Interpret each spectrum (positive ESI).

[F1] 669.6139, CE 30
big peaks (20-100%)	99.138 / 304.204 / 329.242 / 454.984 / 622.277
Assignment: Tentative composition C40H81N2O5+. This scan alone may not settle the call. RT 8.0 min.

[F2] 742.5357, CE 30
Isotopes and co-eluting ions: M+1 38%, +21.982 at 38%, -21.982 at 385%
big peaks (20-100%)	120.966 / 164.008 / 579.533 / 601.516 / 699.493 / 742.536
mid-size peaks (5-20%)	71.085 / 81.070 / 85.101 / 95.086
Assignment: A weak lead: PE 34:0, C39H78NO8P, [M+Na]+. Estimated probability 0.59. RT 6.1 min.
Peak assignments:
  71.085 C5H11+
  81.070 C6H9+
  85.101 C6H13+
  95.086 C7H11+
  164.008 C2H8NNaO4P+
  601.516 C37H70NaO4+ (loss of C2H8NO4P)
  699.493 C37H73NaO8P+ (loss of C2H5N)
  742.536 C39H78NNaO8P+ (precursor)

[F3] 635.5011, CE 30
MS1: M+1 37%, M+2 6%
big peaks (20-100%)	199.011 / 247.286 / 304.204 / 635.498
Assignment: The ion is C37H72KO5+. Another ion of the same compound would help confirm this. RT 7.4 min.

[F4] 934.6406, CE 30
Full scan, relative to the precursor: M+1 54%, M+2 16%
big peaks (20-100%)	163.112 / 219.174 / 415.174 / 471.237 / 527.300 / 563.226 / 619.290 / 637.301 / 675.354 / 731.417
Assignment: [M+NH4]+ of C56H84O10, probably CC(C)(C)c1cc(CCC(=O)OCC(CO)(COC(=O)CCc2cc(C(C)(C)C)c(O)c(C(C)(C)C)c2)COC(=O)CCc2cc(C(C)(C)C)c(O)c(C(C)(C)C)c2)cc(C(C)(C)C)c1O. Estimated probability 0.74. RT 3.9 min.
Peak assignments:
  163.112 C11H15O+
  219.174 C15H23O+ (piece *Cc1cc(C(C)(C)C)c(O)c(C(C)(C)C)c1)
  415.174 C23H27O7+
  471.237 C27H35O7+
  527.300 C31H43O7+
  637.301 C36H45O10+
Structure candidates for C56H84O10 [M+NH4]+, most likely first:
  CC(C)(C)c1cc(CCC(=O)OCC(CO)(COC(=O)CCc2cc(C(C)(C)C)c(O)c(C(C)(C)C)c2)COC(=O)CCc2cc(C(C)(C)C)c(O)c(C(C)(C)C)c2)cc(C(C)(C)C)c1O, p=74%
  something else, p=26%

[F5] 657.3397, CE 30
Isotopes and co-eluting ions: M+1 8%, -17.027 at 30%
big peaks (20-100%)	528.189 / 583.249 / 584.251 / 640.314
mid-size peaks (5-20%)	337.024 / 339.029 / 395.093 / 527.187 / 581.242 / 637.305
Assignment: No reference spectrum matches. Formula: undetermined. Mass differences fit NH3 to 640.314. RT 2.5 min.

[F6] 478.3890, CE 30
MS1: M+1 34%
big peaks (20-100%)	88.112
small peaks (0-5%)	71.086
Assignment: Tentative composition C29H52NO4+. Estimated probability 0.74. RT 4.5 min.
Peak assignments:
  71.086 C5H11+
  88.112 C5H14N+

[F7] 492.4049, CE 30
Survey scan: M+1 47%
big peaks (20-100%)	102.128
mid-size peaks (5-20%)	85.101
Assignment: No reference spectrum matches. Candidate ion formulas, none certain: C30H54NO4+ (72% of fragment height). The first would be C30H53NO4 as [M+H]+. Assuming C30H54NO4+: peaks explained: 102.128 C6H16N+, 85.101 C6H13+. RT 6.4 min.

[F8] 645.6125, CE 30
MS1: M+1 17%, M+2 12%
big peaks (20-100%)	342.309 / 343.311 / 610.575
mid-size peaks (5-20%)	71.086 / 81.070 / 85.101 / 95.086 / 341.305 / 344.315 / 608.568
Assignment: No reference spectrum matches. Candidate ion formulas, none certain: C38H81N2O5+ (66% of fragment height). Mass differences fit H2O + NH3 to 610.575. Small ions: 95.086 C7H11+, 85.101 C6H13+, 81.070 C6H9+, 71.086 C5H11+. RT 8.0 min.

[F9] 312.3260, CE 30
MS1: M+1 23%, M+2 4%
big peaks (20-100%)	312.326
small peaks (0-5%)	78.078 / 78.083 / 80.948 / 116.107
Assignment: The ion is C20H42NO+. This scan alone may not settle the call. RT 3.6 min.

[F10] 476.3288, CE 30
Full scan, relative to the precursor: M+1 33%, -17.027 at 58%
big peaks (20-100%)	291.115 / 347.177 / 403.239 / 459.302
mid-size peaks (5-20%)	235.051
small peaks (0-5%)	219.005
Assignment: Tentatively bis(2,4-ditert-butylphenyl) hydrogen phosphite, CC(C)(C)c1ccc(OP(O)Oc2ccc(C(C)(C)C)cc2C(C)(C)C)c(C(C)(C)C)c1 (C28H43O3P, [M+NH4]+). Estimated probability 0.56. RT 3.6 min.
Peak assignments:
  235.051 C12H12O3P+
  291.115 C16H20O3P+ (loss of C12H27N)
  347.177 C20H28O3P+ (loss of C8H19N)
  403.239 C24H36O3P+ (loss of C4H11N)
  459.302 C28H44O3P+ (loss of NH3)
Structure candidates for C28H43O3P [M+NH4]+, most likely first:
  bis(2,4-ditert-butylphenyl) hydrogen phosphite, CC(C)(C)c1ccc(OP(O)Oc2ccc(C(C)(C)C)cc2C(C)(C)C)c(C(C)(C)C)c1, p=56%
  something else, p=44%

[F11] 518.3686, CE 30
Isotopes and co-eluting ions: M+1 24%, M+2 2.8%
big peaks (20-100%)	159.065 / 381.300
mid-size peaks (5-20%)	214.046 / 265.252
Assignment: [M+NH4]+ of C27H48O8; a weak lead is 2,3-diacetyloxypropyl 12-acetyloxyoctadecanoate, CCCCCCC(CCCCCCCCCCC(=O)OCC(COC(C)=O)OC(C)=O)OC(C)=O or something close to it. Estimated probability 0.52. RT 2.9 min.
Peak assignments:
  159.065 C7H11O4+
  265.252 C18H33O+
  381.300 C23H41O4+ (loss of C4H11NO4)
Structure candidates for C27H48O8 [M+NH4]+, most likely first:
  2,3-diacetyloxypropyl 12-acetyloxyoctadecanoate, CCCCCCC(CCCCCCCCCCC(=O)OCC(COC(C)=O)OC(C)=O)OC(C)=O, p=39%
  1,3-diacetyloxypropan-2-yl 12-acetyloxyoctadecanoate, CCCCCCC(CCCCCCCCCCC(=O)OC(COC(C)=O)COC(C)=O)OC(C)=O, p=7%
  2,3-diacetyloxypropyl 10-acetyloxyoctadecanoate, CCCCCCCCC(CCCCCCCCC(=O)OCC(COC(C)=O)OC(C)=O)OC(C)=O, p=4%
  something else, p=50%

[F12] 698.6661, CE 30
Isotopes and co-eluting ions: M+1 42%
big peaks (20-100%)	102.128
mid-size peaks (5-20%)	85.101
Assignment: Tentative composition C43H88NO5+. Estimated probability 0.84. RT 7.4 min.
Peak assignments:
  85.101 C6H13+

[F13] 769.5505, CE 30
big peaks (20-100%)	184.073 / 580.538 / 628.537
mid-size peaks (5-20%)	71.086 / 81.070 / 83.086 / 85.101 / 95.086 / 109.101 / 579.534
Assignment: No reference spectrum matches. Formula: undetermined. Small ions: 109.101 C8H13+, 95.086 C7H11+, 85.101 C6H13+, 83.086 C6H11+, 81.070 C6H9+, 71.086 C5H11+. The spectrum may be mixed. RT 5.4 min.

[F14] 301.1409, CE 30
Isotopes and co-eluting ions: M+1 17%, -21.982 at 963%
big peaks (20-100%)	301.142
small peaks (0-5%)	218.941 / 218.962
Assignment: The ion is C16H22NaO4+. Another ion of the same compound would help confirm this. RT 5.8 min.

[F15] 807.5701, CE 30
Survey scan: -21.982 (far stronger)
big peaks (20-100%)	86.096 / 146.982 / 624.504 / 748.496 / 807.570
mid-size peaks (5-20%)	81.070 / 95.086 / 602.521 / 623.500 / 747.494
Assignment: Likely the lipid PC O-36:4;O (C44H82NO8P, [M+Na]+). What was isolated is the M+1 isotope of that ion. Estimated probability 0.78. RT 5.0 min.

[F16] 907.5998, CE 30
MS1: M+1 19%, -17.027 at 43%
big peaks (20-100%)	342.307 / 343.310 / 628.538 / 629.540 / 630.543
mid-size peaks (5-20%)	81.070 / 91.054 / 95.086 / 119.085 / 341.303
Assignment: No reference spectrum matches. Formula: undetermined. Small ions: 119.085 C9H11+, 95.086 C7H11+, 91.054 C7H7+, 81.070 C6H9+. RT 4.8 min.

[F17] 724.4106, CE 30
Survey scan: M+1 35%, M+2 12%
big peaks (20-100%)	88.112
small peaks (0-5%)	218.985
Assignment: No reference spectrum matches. Candidate ion formulas, none certain: C34H62NO15+ (79% of fragment height). Small ions: 88.112 C5H14N+. RT 2.6 min.

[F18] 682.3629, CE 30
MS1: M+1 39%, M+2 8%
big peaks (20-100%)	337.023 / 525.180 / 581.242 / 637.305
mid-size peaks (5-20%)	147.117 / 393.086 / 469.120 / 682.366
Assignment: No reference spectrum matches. Formula: undetermined. Mass differences fit C2H7N to 637.305. Small ions: 147.117 C11H15+. RT 2.5 min.

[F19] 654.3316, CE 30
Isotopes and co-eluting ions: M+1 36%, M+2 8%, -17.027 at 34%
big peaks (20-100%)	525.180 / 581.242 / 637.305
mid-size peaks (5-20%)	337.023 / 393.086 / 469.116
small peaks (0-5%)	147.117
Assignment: Tentatively CC(C)(C)c1ccc(OP2(=O)OCC3(CO2)COP(=O)(Oc2ccc(C(C)(C)C)cc2C(C)(C)C)OC3)c(C(C)(C)C)c1 (C33H50O8P2, [M+NH4]+). Estimated probability 0.62. RT 2.5 min.
Peak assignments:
  147.117 C11H15+
  337.023 C11H15O8P2+
  393.086 C15H23O8P2+
  525.180 C25H35O8P2+ (loss of C8H19N)
  581.242 C29H43O8P2+ (loss of C4H11N)
  637.305 C33H51O8P2+ (loss of NH3)
Structure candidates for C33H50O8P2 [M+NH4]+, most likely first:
  CC(C)(C)c1ccc(OP2(=O)OCC3(CO2)COP(=O)(Oc2ccc(C(C)(C)C)cc2C(C)(C)C)OC3)c(C(C)(C)C)c1, p=62%
  something else, p=38%

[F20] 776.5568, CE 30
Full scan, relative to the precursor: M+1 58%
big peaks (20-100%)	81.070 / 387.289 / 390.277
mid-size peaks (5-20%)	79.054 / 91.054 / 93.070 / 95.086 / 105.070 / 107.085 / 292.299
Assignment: C45H79NO7P+; most likely C45H78NO7P as [M+H]+. No structure assigned. Estimated probability 0.99. RT 5.4 min.
Peak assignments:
  79.054 C6H7+
  81.070 C6H9+
  91.054 C7H7+
  93.070 C7H9+
  95.086 C7H11+
  105.070 C8H9+
  107.085 C8H11+
  292.299 C20H38N+
  387.289 C25H39O3+
  390.277 C20H41NO4P+

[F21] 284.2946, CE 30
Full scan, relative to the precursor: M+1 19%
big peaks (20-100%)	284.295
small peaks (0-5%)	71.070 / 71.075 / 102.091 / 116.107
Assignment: C18H38NO+; most likely C18H37NO as [M+H]+. No structure assigned. RT 3.1 min.

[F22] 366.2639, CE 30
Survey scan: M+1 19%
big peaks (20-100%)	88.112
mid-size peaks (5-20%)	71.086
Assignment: Tentative composition C21H36NO4+. Estimated probability 0.90. RT 5.8 min.
Peak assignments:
  71.086 C5H11+
  88.112 C5H14N+

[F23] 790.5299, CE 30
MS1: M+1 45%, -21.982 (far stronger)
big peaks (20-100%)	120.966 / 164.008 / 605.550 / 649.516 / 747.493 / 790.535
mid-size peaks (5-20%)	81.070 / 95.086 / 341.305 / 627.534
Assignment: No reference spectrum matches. Formula: undetermined. Small ions: 95.086 C7H11+, 81.070 C6H9+. RT 5.6 min.

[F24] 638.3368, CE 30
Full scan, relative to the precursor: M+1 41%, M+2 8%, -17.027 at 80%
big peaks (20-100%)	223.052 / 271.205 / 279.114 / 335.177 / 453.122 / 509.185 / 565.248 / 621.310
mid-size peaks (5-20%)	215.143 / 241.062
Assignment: Tentative composition C33H54NO7P2+. Estimated probability 0.59. RT 3.6 min.
Peak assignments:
  215.143 C15H19O+
  223.052 C11H12O3P+
  241.062 C11H14O4P+
  271.205 C19H27O+
  279.114 C15H20O3P+
  335.177 C19H28O3P+
  453.122 C21H27O7P2+ (loss of C12H27N)
  509.185 C25H35O7P2+ (loss of C8H19N)
  565.248 C29H43O7P2+ (loss of C4H11N)
  621.310 C33H51O7P2+ (loss of NH3)
Structure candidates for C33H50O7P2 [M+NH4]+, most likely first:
  CC(C)(C)c1ccc(OP2OCC3(CO2)COP(=O)(Oc2ccc(C(C)(C)C)cc2C(C)(C)C)OC3)c(C(C)(C)C)c1, p=39%
  something else, p=61%

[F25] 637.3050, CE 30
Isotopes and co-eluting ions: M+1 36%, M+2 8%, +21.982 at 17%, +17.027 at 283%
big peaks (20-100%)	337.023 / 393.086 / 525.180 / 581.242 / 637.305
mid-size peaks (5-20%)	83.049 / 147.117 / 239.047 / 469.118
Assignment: Tentatively CC(C)(C)c1ccc(OP2(=O)OCC3(CO2)COP(=O)(Oc2ccc(C(C)(C)C)cc2C(C)(C)C)OC3)c(C(C)(C)C)c1 (C33H50O8P2, [M+H]+). Likely class: Organic phosphoric acids and derivatives. Estimated probability 0.65. RT 2.5 min.
Peak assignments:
  83.049 C5H7O+
  147.117 C11H15+
  239.047 C11H12O4P+
  337.023 C11H15O8P2+
  393.086 C15H23O8P2+
  469.118 C21H27O8P2+ (loss of C12H24)
  525.180 C25H35O8P2+ (loss of C8H16)
  581.242 C29H43O8P2+ (loss of C4H8)
  637.305 C33H51O8P2+ (precursor)
Structure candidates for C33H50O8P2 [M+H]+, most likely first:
  CC(C)(C)c1ccc(OP2(=O)OCC3(CO2)COP(=O)(Oc2ccc(C(C)(C)C)cc2C(C)(C)C)OC3)c(C(C)(C)C)c1, p=65%
  something else, p=35%

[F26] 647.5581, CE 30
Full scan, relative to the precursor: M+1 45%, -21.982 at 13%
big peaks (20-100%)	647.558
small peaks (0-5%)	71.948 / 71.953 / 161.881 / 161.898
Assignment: The ion is C39H76NaO5+. Another ion of the same compound would help confirm this. RT 8.0 min.

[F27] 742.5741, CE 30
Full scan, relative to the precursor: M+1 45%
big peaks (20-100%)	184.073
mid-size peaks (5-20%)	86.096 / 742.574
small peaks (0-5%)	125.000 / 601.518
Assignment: Likely the lipid PC O-34:3 (C42H80NO7P, [M+H]+). Estimated probability 0.86. RT 5.2 min.
Peak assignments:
  86.096 C5H12N+
  125.000 C2H6O4P+
  184.073 C5H15NO4P+
  601.518 C39H69O4+ (loss of C3H12NO3P)
  742.574 C42H81NO7P+ (precursor)

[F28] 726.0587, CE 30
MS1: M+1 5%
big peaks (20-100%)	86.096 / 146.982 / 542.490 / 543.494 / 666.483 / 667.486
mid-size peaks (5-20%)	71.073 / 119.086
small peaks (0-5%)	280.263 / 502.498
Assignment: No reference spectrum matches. Formula: undetermined. Small ions: 119.086 C9H11+, 86.096 C5H12N+. RT 4.7 min.

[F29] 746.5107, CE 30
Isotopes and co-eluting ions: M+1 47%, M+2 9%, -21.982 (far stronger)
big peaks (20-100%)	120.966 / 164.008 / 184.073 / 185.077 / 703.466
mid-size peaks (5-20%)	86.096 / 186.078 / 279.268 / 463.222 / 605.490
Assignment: Tentative composition C41H74NNaO7P+. Estimated probability 0.72. RT 5.3 min.
Peak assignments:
  86.096 C5H12N+
  164.008 C2H8NNaO4P+
  279.268 C19H35O+
  463.222 C23H37NaO6P+
  605.490 C39H66NaO3+ (loss of C2H8NO4P)
  703.466 C39H69NaO7P+ (loss of C2H5N)

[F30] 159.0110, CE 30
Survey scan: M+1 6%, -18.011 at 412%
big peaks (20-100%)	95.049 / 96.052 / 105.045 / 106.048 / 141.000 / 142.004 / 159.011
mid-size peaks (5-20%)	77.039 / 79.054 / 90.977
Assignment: The ion is C6H7O3S+. Much of the strong signal is not assigned to this ion. RT 6.4 min.

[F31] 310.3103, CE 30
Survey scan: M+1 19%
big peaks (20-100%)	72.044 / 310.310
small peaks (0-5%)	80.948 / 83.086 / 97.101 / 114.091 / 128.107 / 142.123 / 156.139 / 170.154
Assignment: Likely the lipid FA 18:1 amide of dimethylamine (C20H39NO, [M+H]+). Estimated probability 0.76. RT 3.2 min.
Peak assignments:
  72.044 C3H6NO+
  83.086 C6H11+
  97.101 C7H13+
  114.091 C6H12NO+ (loss of C14H28)
  128.107 C7H14NO+ (loss of C13H26)
  142.123 C8H16NO+ (loss of C12H24)
  156.139 C9H18NO+ (loss of C11H22)
  170.154 C10H20NO+ (loss of C10H20)
  310.310 C20H40NO+ (precursor)

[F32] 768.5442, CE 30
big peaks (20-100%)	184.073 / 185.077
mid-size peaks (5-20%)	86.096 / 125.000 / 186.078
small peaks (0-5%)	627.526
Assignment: Tentative composition C43H77NO8P+. What was isolated is the M+2 isotope of that ion. Estimated probability 0.81. The spectrum may be mixed. RT 5.1 min.

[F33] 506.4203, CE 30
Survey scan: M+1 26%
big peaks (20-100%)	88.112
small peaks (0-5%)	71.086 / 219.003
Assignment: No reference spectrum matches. Candidate ion formulas, none certain: C31H56NO4+ (63% of fragment height). Small ions: 88.112 C5H14N+. RT 3.8 min.

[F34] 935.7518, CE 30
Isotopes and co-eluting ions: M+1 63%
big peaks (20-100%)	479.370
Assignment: Tentative composition C54H104NaO10+. Estimated probability 0.86. RT 4.2 min.
Peak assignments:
  479.370 C27H52NaO5+

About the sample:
Organism or sample type: Homo sapiens
Instrument: Thermo Q Exactive HF hybrid Orbitrap
Study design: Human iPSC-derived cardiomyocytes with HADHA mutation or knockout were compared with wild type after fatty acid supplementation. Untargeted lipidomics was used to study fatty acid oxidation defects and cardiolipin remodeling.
Method: reversed phase C18, positive mode
Time: 12 days
Mass range: lowmz
Genotype: wild type
Treatment: fatty acid supplementation
Material: iPSC-derived cardiomyocytes
Data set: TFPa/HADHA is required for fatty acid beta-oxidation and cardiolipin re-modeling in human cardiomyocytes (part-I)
